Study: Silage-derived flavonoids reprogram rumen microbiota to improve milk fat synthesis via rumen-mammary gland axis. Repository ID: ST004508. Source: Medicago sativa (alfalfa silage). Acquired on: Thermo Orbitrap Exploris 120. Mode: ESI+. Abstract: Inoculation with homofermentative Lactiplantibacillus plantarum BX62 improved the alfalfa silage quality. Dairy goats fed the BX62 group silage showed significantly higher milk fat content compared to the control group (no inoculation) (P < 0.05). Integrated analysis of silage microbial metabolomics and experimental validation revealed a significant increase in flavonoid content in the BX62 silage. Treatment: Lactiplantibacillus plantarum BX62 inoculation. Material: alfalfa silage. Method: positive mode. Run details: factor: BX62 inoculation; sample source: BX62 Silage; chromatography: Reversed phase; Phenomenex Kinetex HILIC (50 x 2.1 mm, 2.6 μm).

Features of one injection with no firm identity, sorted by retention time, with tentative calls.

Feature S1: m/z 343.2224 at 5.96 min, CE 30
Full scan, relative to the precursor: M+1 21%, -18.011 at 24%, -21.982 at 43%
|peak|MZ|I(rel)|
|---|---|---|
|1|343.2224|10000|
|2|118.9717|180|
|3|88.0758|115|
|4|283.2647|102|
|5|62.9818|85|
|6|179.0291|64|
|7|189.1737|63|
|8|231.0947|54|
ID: Tentative composition C20H32NaO3+. Another ion of the same compound would help confirm this.

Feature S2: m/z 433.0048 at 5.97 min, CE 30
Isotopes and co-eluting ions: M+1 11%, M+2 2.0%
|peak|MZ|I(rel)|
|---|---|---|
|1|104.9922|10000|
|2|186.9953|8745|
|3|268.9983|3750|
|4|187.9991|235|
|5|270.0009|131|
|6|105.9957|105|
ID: Probably not a sample metabolite as such: salt cluster ion, C10H15O10Na6+. Estimated probability 0.87.

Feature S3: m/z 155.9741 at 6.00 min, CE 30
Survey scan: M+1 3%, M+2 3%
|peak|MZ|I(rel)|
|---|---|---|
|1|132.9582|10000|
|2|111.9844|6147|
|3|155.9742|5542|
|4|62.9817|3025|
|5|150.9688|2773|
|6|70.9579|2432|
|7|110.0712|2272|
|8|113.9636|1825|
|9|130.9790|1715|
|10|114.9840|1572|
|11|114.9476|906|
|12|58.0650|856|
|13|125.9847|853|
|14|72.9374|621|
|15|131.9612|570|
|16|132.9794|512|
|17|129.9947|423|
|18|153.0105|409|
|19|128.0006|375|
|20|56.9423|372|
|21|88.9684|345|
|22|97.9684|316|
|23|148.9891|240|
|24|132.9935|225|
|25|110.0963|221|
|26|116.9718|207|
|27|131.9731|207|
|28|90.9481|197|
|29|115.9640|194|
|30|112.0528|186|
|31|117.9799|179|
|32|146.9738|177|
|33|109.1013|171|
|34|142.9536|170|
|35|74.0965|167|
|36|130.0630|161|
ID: Reads as inorganic or metal-containing ion. Estimated probability 0.80.
